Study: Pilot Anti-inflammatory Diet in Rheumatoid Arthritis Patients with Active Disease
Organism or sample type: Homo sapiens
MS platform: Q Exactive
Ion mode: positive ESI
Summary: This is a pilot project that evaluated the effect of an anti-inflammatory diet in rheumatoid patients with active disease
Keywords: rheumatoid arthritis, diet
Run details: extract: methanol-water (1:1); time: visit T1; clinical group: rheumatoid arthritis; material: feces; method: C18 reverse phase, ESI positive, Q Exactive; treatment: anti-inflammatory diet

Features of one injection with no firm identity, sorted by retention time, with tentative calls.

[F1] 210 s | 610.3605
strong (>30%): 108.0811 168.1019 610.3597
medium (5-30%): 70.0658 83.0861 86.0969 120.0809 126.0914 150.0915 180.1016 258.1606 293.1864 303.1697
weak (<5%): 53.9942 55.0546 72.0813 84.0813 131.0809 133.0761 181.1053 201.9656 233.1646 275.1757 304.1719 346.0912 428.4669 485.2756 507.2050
Best ion formula, uncertain: C33H48N5O6+. Likely class: Tetrapyrroles and derivatives. Confidence 0.73.
Peak formulas, by exact mass: 70.0658 = C4H8N+; 83.0861 = C6H11+; 86.0969 = C5H12N+; 108.0811 = C7H10N+; 120.0809 = C8H10N+; 126.0914 = C7H12NO+; 150.0915 = C9H12NO+; 168.1019 = C9H14NO2+; 180.1016 = C10H14NO2+; 233.1646 = C14H21N2O+; 258.1606 = C15H20N3O+; 275.1757 = C16H23N2O2+; 293.1864 = C16H25N2O3+; 485.2756 = C26H37N4O5+ (C7H11NO lost); 610.3597 = C33H48N5O6+ precursor

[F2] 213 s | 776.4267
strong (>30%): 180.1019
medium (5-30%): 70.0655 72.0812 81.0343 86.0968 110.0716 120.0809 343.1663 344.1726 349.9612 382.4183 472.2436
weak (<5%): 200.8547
Low-mass fragments fit 120.0809 C8H10N+, 110.0716 C5H8N3+, 86.0968 C5H12N+, 81.0343 C5H5O+, 72.0812 C4H10N+, 70.0655 C4H8N+. No confident formula. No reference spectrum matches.

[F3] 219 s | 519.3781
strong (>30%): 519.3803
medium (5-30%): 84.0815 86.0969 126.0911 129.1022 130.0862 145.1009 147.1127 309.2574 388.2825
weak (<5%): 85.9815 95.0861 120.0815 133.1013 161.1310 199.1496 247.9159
C30H51N2O5+; most likely C30H50N2O5 as [M+H]+. No structure assigned. Likely class: Steroids and steroid derivatives. Confidence 0.77.
Chance of each structure for C30H50N2O5 [M+H]+: CC(CCC(=O)NC(CCCCN)C(=O)O)C1CCC2C3CCC4CC(O)CCC4(C)C3CC(=O)C12C (in silico): 11%; CC(=CCC(=O)NC(CCCCN)C(=O)O)C1CCC2C3C(O)CC4CC(O)CCC4(C)C3CCC12C (in silico): 6%; CC(CCC(=O)NC(CCCCN)C(=O)O)C12CCC3C4C(O)CC5CC(O)CCC5(C)C4CCC31C2: 4%; other: 79%
Peak formulas, by exact mass: 84.0815 = C5H10N+; 86.0969 = C5H12N+; 95.0861 = C7H11+; 120.0815 = C8H10N+; 126.0911 = C7H12NO+; 129.1022 = C6H13N2O+; 130.0862 = C6H12NO2+; 133.1013 = C10H13+; 145.1009 = C11H13+; 147.1127 = C6H15N2O2+; 309.2574 = C23H33+; 519.3803 = C30H51N2O5+ precursor
